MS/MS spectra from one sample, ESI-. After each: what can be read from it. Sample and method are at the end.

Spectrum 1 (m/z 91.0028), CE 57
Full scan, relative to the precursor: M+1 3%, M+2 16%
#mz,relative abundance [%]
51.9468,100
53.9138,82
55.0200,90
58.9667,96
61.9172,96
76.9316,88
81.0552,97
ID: Likely inorganic or metal-containing ion. Confidence 0.65. It comes off at 26 s.

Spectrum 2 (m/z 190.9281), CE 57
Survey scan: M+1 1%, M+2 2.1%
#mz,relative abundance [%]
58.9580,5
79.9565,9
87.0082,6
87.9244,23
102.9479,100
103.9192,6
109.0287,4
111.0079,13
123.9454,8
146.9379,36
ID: Likely inorganic or metal-containing ion. Confidence 0.80. It comes off at 26 s.

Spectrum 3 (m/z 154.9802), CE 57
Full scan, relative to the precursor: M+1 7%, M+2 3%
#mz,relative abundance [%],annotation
56.9794,8,C2HS-
67.0178,5,C4H3O-
70.9952,36,C3H3S-
92.0170,3,
95.0127,10,C5H3O2-
98.9902,14,C4H3OS-
110.9905,3,C5H3OS-
126.9851,47,C5H3O2S-
154.9801,100,C6H3O3S- (precursor)
ID: Ion C6H3O3S-, likely [M-H]- of C6H4O3S; structure open. Confidence 0.76. It comes off at 26 s.
Structure candidates for C6H4O3S [M-H]-, most likely first: 2-hydroxy-6-sulfanylcyclohexa-2,5-diene-1,4-dione, O=C1C=C(O)C(=O)C(S)=C1 (0.19) | 2-hydroxy-3-sulfanylcyclohexa-2,5-diene-1,4-dione, O=C1C=CC(=O)C(S)=C1O (0.19) | thieno[3,2-b]furan-2,5-diol, Oc1cc2sc(O)cc2o1 (0.04) | none of these (0.58)

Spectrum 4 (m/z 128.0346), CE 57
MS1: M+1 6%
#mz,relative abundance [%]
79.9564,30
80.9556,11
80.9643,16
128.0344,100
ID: Ion formula probably C5H6NO3-. It comes off at 27 s.

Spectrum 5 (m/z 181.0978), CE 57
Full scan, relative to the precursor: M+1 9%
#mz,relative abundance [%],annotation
92.9191,60,
95.0240,9,C4H3N2O-
121.0291,12,C7H5O2-
136.9091,37,
137.0350,100,C6H5N2O2-
137.0604,7,C8H9O2-
137.0710,38,C7H9N2O-
149.0234,21,
170.0331,6,
181.0979,98,C9H13N2O2- (precursor)
ID: Ion C9H13N2O2-, likely [M-H]- of C9H14N2O2; structure open. Confidence 0.75. It comes off at 27 s.
Structure candidates for C9H14N2O2 [M-H]-, most likely first: 5-pentan-2-yl-1H-pyrimidine-2,4-dione, CCCC(C)c1c[nH]c(=O)[nH]c1=O (0.26) | CCC1(CC)C(=O)NC(=O)N=C1C (in silico) (0.07) | 6-methyl-5-(2-methylpropyl)-1H-pyrimidine-2,4-dione, Cc1[nH]c(=O)[nH]c(=O)c1CC(C)C (0.05) | 5,5-diethyl-2-methyl-1H-pyrimidine-4,6-dione, CCC1(CC)C(=O)N=C(C)NC1=O (0.03) | none of these (0.59)

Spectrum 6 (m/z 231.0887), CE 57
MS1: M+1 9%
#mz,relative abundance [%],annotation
67.0287,3,C3H3N2-
91.0293,4,C5H3N2-
105.0325,4,
151.0508,2,C7H7N2O2-
202.8874,3,
203.0583,3,
224.8722,2,
231.0886,100,C11H11N4O2- (precursor)
ID: Ion formula probably C11H11N4O2-. Confidence 0.83. It comes off at 28 s.
Structure candidates for C11H12N4O2 [M-H]-, most likely first: O=C1NC(=Cc2c[nH]cn2)C(=O)N2CCCC12 (in silico) (0.20) | none of these (0.80)

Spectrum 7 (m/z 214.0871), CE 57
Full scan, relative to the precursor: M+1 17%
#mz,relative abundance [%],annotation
66.0340,100,C4H4N-
78.9578,14,
99.9251,6,
130.0863,11,
147.0439,8,C9H7O2-
170.1180,56,
177.9022,11,
214.0874,33,C13H12NO2- (precursor)
ID: Likely 3-phenyl-2-pyrrolylpropanoic acid, O=C(O)C(Cc1ccccc1)n1cccc1 (C13H13NO2, [M-H]-). Confidence 0.79. It comes off at 28 s.
Structure candidates for C13H13NO2 [M-H]-, most likely first: 3-phenyl-2-pyrrolylpropanoic acid, O=C(O)C(Cc1ccccc1)n1cccc1 (0.79) | none of these (0.21)

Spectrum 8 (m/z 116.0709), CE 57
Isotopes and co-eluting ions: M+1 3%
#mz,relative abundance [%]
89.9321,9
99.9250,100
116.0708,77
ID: Ion formula C5H10NO2-; adduct and structure open. A better scan would help confirm this. It comes off at 28 s.

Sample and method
MS platform: Thermo Q Exactive HF hybrid Orbitrap
Run type: medium control
Dose: 20 µM
Medium: Brain Heart Infusion
Material: bacterial growth medium
Treatment: Betaxololhydrochloride
This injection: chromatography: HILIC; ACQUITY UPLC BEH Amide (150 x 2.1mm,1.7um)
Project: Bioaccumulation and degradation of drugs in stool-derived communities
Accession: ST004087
